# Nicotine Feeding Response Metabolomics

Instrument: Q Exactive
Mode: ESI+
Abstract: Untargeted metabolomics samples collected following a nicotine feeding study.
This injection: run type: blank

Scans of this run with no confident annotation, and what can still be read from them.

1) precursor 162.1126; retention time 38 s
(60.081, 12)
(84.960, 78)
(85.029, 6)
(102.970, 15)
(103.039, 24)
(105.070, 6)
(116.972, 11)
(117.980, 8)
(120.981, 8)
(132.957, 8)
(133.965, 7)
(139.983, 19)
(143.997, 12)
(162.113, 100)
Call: Ion formula C7H16NO3+; adduct and structure open. Some main peaks are unassigned, so the spectrum may be mixed.

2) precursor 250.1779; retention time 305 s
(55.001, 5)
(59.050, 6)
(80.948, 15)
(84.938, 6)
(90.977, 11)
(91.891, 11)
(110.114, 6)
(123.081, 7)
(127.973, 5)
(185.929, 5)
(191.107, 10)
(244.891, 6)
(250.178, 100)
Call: Ion formula C13H25NNaO2+; adduct and structure open. This ion alone may not settle the call.

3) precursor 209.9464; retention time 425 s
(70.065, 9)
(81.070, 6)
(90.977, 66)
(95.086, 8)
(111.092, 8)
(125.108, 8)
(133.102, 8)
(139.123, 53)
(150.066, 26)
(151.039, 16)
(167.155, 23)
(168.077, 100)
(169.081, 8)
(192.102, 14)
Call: No confident match or formula.

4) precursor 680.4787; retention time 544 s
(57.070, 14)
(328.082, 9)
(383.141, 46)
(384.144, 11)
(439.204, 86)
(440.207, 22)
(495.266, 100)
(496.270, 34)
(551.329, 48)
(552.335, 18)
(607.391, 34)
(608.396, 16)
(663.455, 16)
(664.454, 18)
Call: [M+NH4]+ of C42H63O4P, probably Tris(2,4-di-tert-butylphenyl)phosphate, CC(C)(C)c1ccc(OP(=O)(Oc2ccc(C(C)(C)C)cc2C(C)(C)C)Oc2ccc(C(C)(C)C)cc2C(C)(C)C)c(C(C)(C)C)c1. Likely class: Organic phosphoric acids and derivatives.
Peaks:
57.070 C4H9+ (*C(C)(C)C)
383.141 C22H24O4P+
439.204 C26H32O4P+
495.266 C30H40O4P+
551.329 C34H48O4P+
607.391 C38H56O4P+
663.455 C42H64O4P+
664.454 C41H63NO4P+
Possible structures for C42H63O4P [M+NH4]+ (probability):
Tris(2,4-di-tert-butylphenyl)phosphate, CC(C)(C)c1ccc(OP(=O)(Oc2ccc(C(C)(C)C)cc2C(C)(C)C)Oc2ccc(C(C)(C)C)cc2C(C)(C)C)c(C(C)(C)C)c1, p=0.84
none of these, p=0.16

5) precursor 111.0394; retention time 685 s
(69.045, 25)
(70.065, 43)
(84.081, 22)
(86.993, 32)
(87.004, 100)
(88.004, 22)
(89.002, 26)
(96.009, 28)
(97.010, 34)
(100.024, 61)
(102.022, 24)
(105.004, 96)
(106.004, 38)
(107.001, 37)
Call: No confident match or formula.

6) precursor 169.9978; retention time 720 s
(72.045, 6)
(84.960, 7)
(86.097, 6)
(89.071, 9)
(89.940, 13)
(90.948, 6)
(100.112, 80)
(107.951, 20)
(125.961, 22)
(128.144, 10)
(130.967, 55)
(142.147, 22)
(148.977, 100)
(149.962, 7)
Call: Unassigned.
